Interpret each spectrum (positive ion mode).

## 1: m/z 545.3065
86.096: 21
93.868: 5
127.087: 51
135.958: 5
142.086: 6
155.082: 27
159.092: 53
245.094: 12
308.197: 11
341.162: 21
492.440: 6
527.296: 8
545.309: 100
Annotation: Precursor loses H2O to 527.296. Low-mass fragments fit 159.092 C10H11N2+, 155.082 C7H11N2O2+, 127.087 C6H11N2O+, 86.096 C5H12N+. Commonly read as 159.092 (tryptophan immonium), 86.096 (leucine or isoleucine immonium), though other structures fit. RT 5.2 min.

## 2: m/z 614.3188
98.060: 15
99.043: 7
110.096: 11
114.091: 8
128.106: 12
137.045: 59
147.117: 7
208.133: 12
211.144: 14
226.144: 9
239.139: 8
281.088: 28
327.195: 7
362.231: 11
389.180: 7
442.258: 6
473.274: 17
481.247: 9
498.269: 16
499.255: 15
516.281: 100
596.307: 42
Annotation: Precursor loses H2O to 596.307. Low-mass fragments fit 147.117 C11H15+, 110.096 C7H12N+. RT 5.3 min.

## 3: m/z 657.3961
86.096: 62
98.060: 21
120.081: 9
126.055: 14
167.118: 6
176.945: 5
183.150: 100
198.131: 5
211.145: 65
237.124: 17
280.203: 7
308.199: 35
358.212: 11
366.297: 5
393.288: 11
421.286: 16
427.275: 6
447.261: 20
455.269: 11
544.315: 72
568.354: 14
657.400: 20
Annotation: Best ion formula, uncertain: C34H53N6O7+. RT 5.3 min.
Annotated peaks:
  86.096 C5H12N+
  98.060 C5H8NO+
  120.081 C8H10N+
  126.055 C6H8NO2+
  167.118 C9H15N2O+
  183.150 C10H19N2O+
  211.145 C11H19N2O2+
  237.124 C12H17N2O3+
  358.212 C20H28N3O3+
  366.297 C17H40N3O5+
  421.286 C27H37N2O2+
  447.261 C23H35N4O5+
  568.354 C34H44N6O2+•
  657.400 precursor
Candidates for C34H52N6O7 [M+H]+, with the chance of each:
  CCC(C)C(N)C(=O)N1CCCC1C(=O)N1CCCC1C(=O)NC(C(=O)NC(Cc1ccccc1)C(=O)NC(C)C(=O)O)C(C)CC (in silico), p=0.14
  something else, p=0.86

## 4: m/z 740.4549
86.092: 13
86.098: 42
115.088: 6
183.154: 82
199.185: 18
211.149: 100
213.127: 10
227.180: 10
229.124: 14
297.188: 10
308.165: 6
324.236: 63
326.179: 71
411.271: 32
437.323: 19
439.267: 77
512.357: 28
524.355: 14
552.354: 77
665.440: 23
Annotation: Best ion formula, uncertain: C32H68NO17+. What was isolated is the M+2 isotope of that ion. RT 5.4 min.

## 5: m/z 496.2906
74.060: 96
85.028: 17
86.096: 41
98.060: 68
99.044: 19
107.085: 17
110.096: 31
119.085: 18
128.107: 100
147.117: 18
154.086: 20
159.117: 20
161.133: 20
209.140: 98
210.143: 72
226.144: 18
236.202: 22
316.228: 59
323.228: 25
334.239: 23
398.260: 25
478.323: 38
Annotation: Best ion formula, uncertain: C26H42NO8+. RT 5.4 min.
Annotated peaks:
  74.060 C3H8NO+
  85.028 C4H5O2+
  86.096 C5H12N+
  98.060 C5H8NO+
  99.044 C5H7O2+
  107.085 C8H11+
  110.096 C7H12N+
  119.085 C9H11+
  128.107 C7H14NO+
  147.117 C11H15+
  154.086 C8H12NO2+
  159.117 C12H15+
  161.133 C12H17+
  226.144 C12H20NO3+
  236.202 C15H26NO+
  316.228 C20H30NO2+ (C6H12O6 lost)
  334.239 C20H32NO3+ (C6H10O5 lost)

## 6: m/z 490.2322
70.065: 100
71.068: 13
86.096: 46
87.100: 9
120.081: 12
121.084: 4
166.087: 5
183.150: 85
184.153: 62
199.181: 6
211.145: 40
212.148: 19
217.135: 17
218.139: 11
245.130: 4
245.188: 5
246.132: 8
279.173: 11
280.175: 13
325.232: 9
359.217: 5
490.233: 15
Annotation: Low-mass fragments fit 120.081 C8H10N+, 86.096 C5H12N+, 70.065 C4H8N+. Commonly read as 86.096 (leucine or isoleucine immonium), 70.065 (proline immonium), though other structures fit. RT 5.5 min.

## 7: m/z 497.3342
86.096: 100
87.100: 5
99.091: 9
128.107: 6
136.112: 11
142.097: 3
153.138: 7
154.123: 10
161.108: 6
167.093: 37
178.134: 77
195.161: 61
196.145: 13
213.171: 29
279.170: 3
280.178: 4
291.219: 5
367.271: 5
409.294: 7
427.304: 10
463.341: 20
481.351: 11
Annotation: Best ion formula, uncertain: C25H45N4O6+. RT 5.5 min.
Annotated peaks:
  86.096 C5H12N+
  99.091 C5H11N2+
  128.107 C7H14NO+
  136.112 C9H14N+
  153.138 C9H17N2+
  154.123 C9H16NO+
  161.108 C10H13N2+
  167.093 C7H11N4O+
  178.134 C10H16N3+
  195.161 C10H19N4+
  196.145 C10H18N3O+
  213.171 C10H21N4O+
  367.271 C19H35N4O3+ (C6H10O3 lost)

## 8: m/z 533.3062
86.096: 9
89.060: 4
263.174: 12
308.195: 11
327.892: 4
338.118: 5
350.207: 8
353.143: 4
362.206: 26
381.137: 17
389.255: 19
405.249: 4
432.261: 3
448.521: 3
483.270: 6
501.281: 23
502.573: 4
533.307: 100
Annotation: Low-mass fragments fit 89.060 C4H9O2+, 86.096 C5H12N+. Commonly read as 86.096 (leucine or isoleucine immonium), though other structures fit. RT 5.5 min.

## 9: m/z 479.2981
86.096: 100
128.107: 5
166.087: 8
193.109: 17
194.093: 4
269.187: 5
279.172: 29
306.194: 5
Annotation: Low-mass fragments fit 128.107 C7H14NO+, 86.096 C5H12N+. Commonly read as 86.096 (leucine or isoleucine immonium), though other structures fit. RT 5.5 min.

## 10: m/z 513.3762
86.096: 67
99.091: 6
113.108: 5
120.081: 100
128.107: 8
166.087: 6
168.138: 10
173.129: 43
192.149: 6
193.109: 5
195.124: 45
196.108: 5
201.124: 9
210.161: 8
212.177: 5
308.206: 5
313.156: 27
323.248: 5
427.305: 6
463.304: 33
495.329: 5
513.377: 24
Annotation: Low-mass fragments fit 173.129 C8H17N2O2+, 168.138 C10H18NO+, 166.087 C9H12NO2+, 128.107 C7H14NO+, 120.081 C8H10N+, 99.091 C5H11N2+, 86.096 C5H12N+. Commonly read as 120.081 (phenylalanine immonium), 86.096 (leucine or isoleucine immonium), though other structures fit. RT 5.5 min.

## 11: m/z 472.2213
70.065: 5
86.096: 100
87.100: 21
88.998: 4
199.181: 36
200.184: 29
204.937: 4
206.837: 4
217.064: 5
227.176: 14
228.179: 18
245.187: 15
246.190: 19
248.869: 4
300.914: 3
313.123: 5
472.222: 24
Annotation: Low-mass fragments fit 86.096 C5H12N+, 70.065 C4H8N+. Commonly read as 86.096 (leucine or isoleucine immonium), though other structures fit. RT 5.6 min.

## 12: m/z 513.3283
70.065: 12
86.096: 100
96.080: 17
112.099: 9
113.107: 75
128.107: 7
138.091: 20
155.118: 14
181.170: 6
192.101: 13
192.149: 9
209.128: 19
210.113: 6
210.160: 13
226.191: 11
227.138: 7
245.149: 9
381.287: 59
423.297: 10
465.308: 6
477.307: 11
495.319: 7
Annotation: Ranked ion formulas (unconfirmed): C25H45N4O7+ (score 0.28, explains 100%). Precursor loses 2 H2O to 477.307, C5H8O4 to 381.287. Low-mass fragments fit 113.107 C6H13N2+, 96.080 C6H10N+, 86.096 C5H12N+, 70.065 C4H8N+. Commonly read as 86.096 (leucine or isoleucine immonium), though other structures fit. RT 5.6 min.

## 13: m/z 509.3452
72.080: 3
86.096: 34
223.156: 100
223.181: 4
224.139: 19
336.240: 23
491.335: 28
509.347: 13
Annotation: Best ion formula, uncertain: C25H45N6O5+. RT 5.6 min.
Annotated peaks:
  86.096 C5H12N+
  223.156 C11H19N4O+
  224.139 C11H18N3O2+
  336.240 C17H30N5O2+ (C8H15NO3 lost)
  491.335 C25H43N6O4+ (H2O lost)
  509.347 precursor

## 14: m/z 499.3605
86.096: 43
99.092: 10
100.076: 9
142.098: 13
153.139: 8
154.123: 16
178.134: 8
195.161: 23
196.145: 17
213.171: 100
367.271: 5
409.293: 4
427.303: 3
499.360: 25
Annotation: Ion C24H47N6O5+, likely [M+H]+ of C24H46N6O5; structure open. RT 5.6 min.
Annotated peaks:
  86.096 C5H12N+
  99.092 C5H11N2+
  100.076 C5H10NO+
  142.098 C6H12N3O+
  153.139 C9H17N2+
  154.123 C9H16NO+
  178.134 C10H16N3+
  195.161 C10H19N4+
  196.145 C10H18N3O+
  213.171 C10H21N4O+
  367.271 C19H35N4O3+ (C5H12N2O2 lost)
  499.360 precursor

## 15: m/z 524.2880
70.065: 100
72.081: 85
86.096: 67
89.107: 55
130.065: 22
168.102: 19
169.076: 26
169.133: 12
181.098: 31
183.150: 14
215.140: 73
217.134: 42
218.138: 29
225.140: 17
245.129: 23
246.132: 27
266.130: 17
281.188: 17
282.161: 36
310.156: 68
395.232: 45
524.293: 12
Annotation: Ranked ion formulas (unconfirmed): C28H38N5O5+ (score 0.10, explains 100%). Low-mass fragments fit 130.065 C9H8N+, 89.107 C4H13N2+, 86.096 C5H12N+, 72.081 C4H10N+, 70.065 C4H8N+. Commonly read as 130.065 (indole methylene), 86.096 (leucine or isoleucine immonium), 70.065 (proline immonium), though other structures fit. RT 5.7 min.

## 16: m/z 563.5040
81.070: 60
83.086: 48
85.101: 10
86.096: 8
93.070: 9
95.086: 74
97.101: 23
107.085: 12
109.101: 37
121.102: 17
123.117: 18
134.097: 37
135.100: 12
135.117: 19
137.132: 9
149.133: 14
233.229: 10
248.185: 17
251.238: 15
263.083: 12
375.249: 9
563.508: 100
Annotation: Low-mass fragments fit 149.133 C11H17+, 137.132 C10H17+, 135.117 C10H15+, 134.097 C9H12N+, 123.117 C9H15+, 121.102 C9H13+, 109.101 C8H13+, 107.085 C8H11+, 97.101 C7H13+, 95.086 C7H11+, 93.070 C7H9+, 86.096 C5H12N+, 85.101 C6H13+, 83.086 C6H11+, 81.070 C6H9+. RT 5.8 min.

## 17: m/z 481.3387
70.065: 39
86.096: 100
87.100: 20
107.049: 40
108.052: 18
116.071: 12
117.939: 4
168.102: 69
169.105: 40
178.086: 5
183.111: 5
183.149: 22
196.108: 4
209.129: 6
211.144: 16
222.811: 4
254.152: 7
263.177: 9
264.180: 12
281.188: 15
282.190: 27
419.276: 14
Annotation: Ion C25H45N4O5+, likely [M+NH4]+ of C25H41N3O5; structure open. A better scan would help confirm this. RT 5.8 min.
Annotated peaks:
  70.065 C4H8N+
  86.096 C5H12N+
  107.049 C7H7O+
  116.071 C5H10NO2+
  168.102 C9H14NO2+
  178.086 C10H12NO2+
  183.149 C10H19N2O+
  196.108 C9H14N3O2+
  209.129 C11H17N2O2+
  211.144 C11H19N2O2+
  264.180 C12H26NO5+

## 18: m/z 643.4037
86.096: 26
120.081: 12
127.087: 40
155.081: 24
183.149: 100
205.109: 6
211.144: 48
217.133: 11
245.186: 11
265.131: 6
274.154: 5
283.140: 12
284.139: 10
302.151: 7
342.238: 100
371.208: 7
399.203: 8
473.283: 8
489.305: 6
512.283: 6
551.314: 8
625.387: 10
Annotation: Best ion formula, uncertain: C30H55N6O9+. RT 5.8 min.
Annotated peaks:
  86.096 C5H12N+
  120.081 C8H10N+
  127.087 C6H11N2O+
  155.081 C7H11N2O2+
  183.149 C10H19N2O+
  205.109 C10H13N4O+
  211.144 C11H19N2O2+
  217.133 C13H17N2O+
  245.186 C12H25N2O3+
  284.139 C16H18N3O2+
  342.238 C17H32N3O4+
  371.208 C19H31O7+
  399.203 C20H31O8+

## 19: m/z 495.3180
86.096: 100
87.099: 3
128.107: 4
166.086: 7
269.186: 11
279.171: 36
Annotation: Ranked ion formulas (unconfirmed): C25H43N4O6+ (score 0.19, explains 92%). Low-mass fragments fit 86.096 C5H12N+. Commonly read as 86.096 (leucine or isoleucine immonium), though other structures fit. RT 5.8 min.

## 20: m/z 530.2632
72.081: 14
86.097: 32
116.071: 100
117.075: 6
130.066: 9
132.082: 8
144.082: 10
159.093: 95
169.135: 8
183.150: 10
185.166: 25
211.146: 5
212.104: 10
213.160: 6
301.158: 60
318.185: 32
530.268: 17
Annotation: Low-mass fragments fit 116.071 C5H10NO2+, 86.097 C5H12N+, 72.081 C4H10N+. Commonly read as 86.097 (leucine or isoleucine immonium), though other structures fit. RT 5.9 min.

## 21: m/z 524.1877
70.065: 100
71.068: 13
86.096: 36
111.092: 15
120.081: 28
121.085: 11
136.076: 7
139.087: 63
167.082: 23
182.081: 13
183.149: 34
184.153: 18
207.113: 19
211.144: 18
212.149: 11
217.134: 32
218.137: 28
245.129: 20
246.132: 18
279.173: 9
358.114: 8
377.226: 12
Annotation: Low-mass fragments fit 167.082 C8H11N2O2+, 139.087 C7H11N2O+, 136.076 C8H10NO+, 120.081 C8H10N+, 111.092 C6H11N2+, 86.096 C5H12N+, 70.065 C4H8N+. Commonly read as 120.081 (phenylalanine immonium), 86.096 (leucine or isoleucine immonium), 70.065 (proline immonium), though other structures fit. RT 5.9 min.

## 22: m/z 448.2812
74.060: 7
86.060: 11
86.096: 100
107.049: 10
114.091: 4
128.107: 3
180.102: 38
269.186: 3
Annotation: Ion C24H38N3O5+, likely [M+H]+ of C24H37N3O5; structure open. RT 6.0 min.
Annotated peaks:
  74.060 C3H8NO+
  86.060 C4H8NO+
  86.096 C5H12N+
  107.049 C7H7O+
  114.091 C6H12NO+
  180.102 C10H14NO2+

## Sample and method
Source: Burkholderia
Acquired on: Orbitrap ID-X
Run details: extract: butanol; medium: M20; method: Orbitrap ID-X LC-MS/MS
Title: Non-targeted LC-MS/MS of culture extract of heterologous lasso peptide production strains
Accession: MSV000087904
